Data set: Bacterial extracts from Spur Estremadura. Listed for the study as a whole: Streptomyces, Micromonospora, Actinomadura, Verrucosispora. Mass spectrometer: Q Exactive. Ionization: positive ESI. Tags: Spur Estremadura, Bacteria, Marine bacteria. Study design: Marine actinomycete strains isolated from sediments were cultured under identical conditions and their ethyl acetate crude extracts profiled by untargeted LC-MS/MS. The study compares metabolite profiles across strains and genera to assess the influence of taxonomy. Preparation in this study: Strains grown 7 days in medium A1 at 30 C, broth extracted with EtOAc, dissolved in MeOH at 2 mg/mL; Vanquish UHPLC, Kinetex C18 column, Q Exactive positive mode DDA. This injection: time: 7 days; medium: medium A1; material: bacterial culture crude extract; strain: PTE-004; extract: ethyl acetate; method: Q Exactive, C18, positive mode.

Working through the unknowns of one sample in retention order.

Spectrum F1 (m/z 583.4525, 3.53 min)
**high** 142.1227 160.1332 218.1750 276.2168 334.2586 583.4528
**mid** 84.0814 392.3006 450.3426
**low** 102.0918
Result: Small ions: 102.0918 C5H12NO+, 84.0814 C5H10N+.

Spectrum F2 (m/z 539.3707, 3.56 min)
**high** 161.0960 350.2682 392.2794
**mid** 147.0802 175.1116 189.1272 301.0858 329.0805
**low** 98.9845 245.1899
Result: Tentative formulas, best first: C29H51N2O7+ (75% of fragment height).

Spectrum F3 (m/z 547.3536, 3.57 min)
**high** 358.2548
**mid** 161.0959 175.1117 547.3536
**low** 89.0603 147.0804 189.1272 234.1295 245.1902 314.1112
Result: Tentative formulas, best first: C34H47N2O4+ (86% of fragment height).

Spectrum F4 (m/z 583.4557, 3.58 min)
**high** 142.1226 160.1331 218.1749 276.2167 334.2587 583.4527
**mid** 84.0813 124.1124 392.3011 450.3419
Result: Small ions: 124.1124 C8H14N+, 84.0813 C5H10N+.

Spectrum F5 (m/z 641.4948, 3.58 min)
**high** 142.1226 [C8H16NO+] 218.1749 [C11H24NO3+] 276.2167 [C14H30NO4+] 334.2585 [C17H36NO5+] 392.3002 [C20H42NO6+] 450.3421 [C23H48NO7+] 641.4942 [C32H69N2O10+ precursor]
**mid** 84.0813 [C5H10N+] 124.1122 [C8H14N+] 258.2060 [C14H28NO3+]
Result: Best ion formula, uncertain: C32H69N2O10+.

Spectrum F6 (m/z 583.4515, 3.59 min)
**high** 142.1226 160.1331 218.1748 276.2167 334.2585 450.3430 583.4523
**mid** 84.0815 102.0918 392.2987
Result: Small ions: 102.0918 C5H12NO+, 84.0815 C5H10N+.

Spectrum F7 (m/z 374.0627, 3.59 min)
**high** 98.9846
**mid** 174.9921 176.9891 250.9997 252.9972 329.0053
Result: Tentative formulas, best first: C12H18NNaO9P+ (100% of fragment height).

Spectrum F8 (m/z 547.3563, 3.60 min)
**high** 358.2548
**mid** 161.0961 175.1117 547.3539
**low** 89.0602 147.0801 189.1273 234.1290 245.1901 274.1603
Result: Tentative formulas, best first: C31H51N2O4S+ (100% of fragment height).

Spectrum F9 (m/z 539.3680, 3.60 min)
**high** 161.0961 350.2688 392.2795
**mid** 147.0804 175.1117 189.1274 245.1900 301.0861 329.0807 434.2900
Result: Tentative formulas, best first: C29H51N2O7+ (81% of fragment height).

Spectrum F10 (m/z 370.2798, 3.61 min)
**high** 75.0447 [C3H7O2+] 115.0756 [C6H11O2+] 133.0859 [C6H13O3+] 173.1172 [C9H17O3+] 191.1277 [C9H19O4+] 325.2218 [C15H33O7+]
**mid** 99.0808 [C6H11O+] 117.0912 [C6H13O2+] 301.0857 329.0807
Result: Likely formula C17H36O7 ([M+NH4]+, ion C17H40NO7+).

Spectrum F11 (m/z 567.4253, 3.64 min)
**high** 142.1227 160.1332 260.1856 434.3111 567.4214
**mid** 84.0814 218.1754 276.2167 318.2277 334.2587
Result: Small ions: 84.0814 C5H10N+.

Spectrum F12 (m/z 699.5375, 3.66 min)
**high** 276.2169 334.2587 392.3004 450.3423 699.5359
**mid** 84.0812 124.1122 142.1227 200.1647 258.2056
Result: Small ions: 124.1122 C8H14N+, 84.0812 C5H10N+.

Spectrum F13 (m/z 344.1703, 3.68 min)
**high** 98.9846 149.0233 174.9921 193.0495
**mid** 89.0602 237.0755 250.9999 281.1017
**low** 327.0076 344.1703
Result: Best ion formula, uncertain: C16H26NO7+. Much of the strong signal is not assigned to this ion.

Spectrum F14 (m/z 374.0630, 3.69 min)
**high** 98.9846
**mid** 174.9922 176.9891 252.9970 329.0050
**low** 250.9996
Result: Tentative formulas, best first: C12H18NNaO9P+ (90% of fragment height).

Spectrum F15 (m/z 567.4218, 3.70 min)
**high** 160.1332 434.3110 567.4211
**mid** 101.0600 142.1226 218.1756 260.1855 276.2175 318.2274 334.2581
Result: Not annotated.

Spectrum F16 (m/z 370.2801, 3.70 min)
**high** 75.0447 [C3H7O2+] 115.0756 [C6H11O2+] 133.0860 [C6H13O3+] 325.2218 [C15H33O7+]
**mid** 99.0808 [C6H11O+] 113.0600 [C6H9O2+] 117.0912 [C6H13O2+] 173.1172 [C9H17O3+] 191.1278 [C9H19O4+] 249.1693
Result: Likely formula C17H36O7 ([M+NH4]+, ion C17H40NO7+).

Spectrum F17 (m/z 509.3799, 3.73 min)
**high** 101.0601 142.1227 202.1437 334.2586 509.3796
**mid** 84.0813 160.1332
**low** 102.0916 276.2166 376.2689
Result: Small ions: 84.0813 C5H10N+. Tentative formulas, best first: C25H53N2O8+ (98% of fragment height).

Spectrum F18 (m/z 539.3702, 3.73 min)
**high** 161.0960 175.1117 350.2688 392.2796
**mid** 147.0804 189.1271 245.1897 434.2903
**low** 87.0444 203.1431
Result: Tentative formulas, best first: C27H56O8P+ (96% of fragment height); C29H51N2O7+ (98% of fragment height).

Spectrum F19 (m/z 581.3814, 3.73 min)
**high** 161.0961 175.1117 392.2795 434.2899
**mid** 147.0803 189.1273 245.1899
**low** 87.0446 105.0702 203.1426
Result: Tentative formulas, best first: C29H58O9P+ (97% of fragment height).

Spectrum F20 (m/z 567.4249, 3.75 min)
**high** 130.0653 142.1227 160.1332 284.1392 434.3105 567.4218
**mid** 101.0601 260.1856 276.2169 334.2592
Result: Small ions: 130.0653 C9H8N+.

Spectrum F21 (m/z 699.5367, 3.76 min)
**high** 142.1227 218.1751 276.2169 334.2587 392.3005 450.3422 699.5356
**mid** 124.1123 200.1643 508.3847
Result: Small ions: 124.1123 C8H14N+.

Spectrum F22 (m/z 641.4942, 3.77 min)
**high** 142.1227 [C8H16NO+] 160.1332 [C8H18NO2+] 218.1750 [C11H24NO3+] 276.2168 [C14H30NO4+] 334.2586 [C17H36NO5+] 392.3006 [C20H42NO6+] 641.4946 [C32H69N2O10+ precursor]
**mid** 84.0813 [C5H10N+] 267.1100 [C13H17NO5+•] 450.3421 [C23H48NO7+]
Result: Best ion formula, uncertain: C32H69N2O10+.

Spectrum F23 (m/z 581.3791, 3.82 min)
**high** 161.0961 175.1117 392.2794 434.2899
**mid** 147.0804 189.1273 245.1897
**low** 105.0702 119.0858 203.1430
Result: Tentative formulas, best first: C31H53N2O8+ (100% of fragment height).

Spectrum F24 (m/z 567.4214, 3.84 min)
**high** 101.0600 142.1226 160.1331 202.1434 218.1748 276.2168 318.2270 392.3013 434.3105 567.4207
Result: Unknown.

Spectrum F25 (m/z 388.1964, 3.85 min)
**high** 149.0233 [C8H5O3+]
**mid** 89.0602 [C4H9O2+] 237.0755
**low** 343.1393
Result: Likely formula C18H26O8 ([M+NH4]+, ion C18H30NO8+).

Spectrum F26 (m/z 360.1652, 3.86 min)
**high** 149.0231 [C8H5O3+]
**mid** 89.0601 [C4H9O2+] 237.0754
Result: Tentatively bis[2-(2-hydroxyethoxy)ethyl] benzene-1,2-dicarboxylate, O=C(OCCOCCO)c1ccccc1C(=O)OCCOCCO or a related isomer (C16H22O8, [M+NH4]+). Class: Benzene and substituted derivatives.
Possible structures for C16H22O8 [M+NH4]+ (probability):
  30% bis[2-(2-hydroxyethoxy)ethyl] benzene-1,2-dicarboxylate, O=C(OCCOCCO)c1ccccc1C(=O)OCCOCCO
  70% something else

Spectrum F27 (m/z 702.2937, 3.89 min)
**high** 149.0233 [C8H5O3+] 237.0755 [C12H13O5+]
**mid** 89.0602 [C4H9O2+] 343.1386 [C16H23O8+]
Result: Best ion formula, uncertain: C32H48NO16+. This ion alone may not settle the call.

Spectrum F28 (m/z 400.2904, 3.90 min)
**high** 75.0447 [C3H7O2+] 113.0599 [C6H9O2+] 115.0756 [C6H11O2+] 133.0859 [C6H13O3+] 173.1171 [C9H17O3+] 191.1276 [C9H19O4+] 383.2636 [C18H39O8+]
**mid** 99.0808 [C6H11O+] 117.0912 [C6H13O2+] 249.1693
Result: Likely formula C18H38O8 ([M+NH4]+, ion C18H42NO8+).

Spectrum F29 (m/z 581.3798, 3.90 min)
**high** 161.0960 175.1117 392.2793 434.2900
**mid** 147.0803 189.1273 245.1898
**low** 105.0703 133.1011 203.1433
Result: Tentative formulas, best first: C29H58O9P+ (98% of fragment height); C31H53N2O8+ (100% of fragment height).

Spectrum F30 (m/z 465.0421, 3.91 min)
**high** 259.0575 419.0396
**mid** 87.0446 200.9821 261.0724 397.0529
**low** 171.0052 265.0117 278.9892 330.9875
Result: Precursor loses CH2O2 to 419.0396. Small ions: 87.0446 C4H7O2+.

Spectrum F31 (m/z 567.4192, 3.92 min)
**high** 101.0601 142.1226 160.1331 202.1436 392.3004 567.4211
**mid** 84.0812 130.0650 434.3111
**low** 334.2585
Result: Small ions: 130.0650 C9H8N+, 84.0812 C5H10N+. Tentative formulas, best first: C32H59N2O4S+ (95% of fragment height).

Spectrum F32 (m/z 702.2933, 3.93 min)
**high** 149.0233 [C8H5O3+] 237.0756 [C12H13O5+]
**mid** 89.0602 [C4H9O2+] 343.1384 [C16H23O8+]
Result: Best ion formula, uncertain: C32H48NO16+. This ion alone may not settle the call.

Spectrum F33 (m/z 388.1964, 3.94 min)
**high** 149.0234 [C8H5O3+]
**mid** 89.0602 [C4H9O2+] 237.0757
**low** 343.1405
Result: Likely formula C18H26O8 ([M+NH4]+, ion C18H30NO8+).

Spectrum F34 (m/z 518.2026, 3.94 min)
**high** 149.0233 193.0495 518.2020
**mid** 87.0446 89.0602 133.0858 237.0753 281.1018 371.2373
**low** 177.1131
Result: Tentative formulas, best first: C26H32NO10+ (87% of fragment height). Under C26H32NO10+: fragments: 281.1018 C14H17O6+, 237.0753 C12H13O5+, 193.0495 C10H9O4+, 177.1131 C8H17O4+, 149.0233 C8H5O3+, 133.0858 C6H13O3+, 89.0602 C4H9O2+, 87.0446 C4H7O2+.
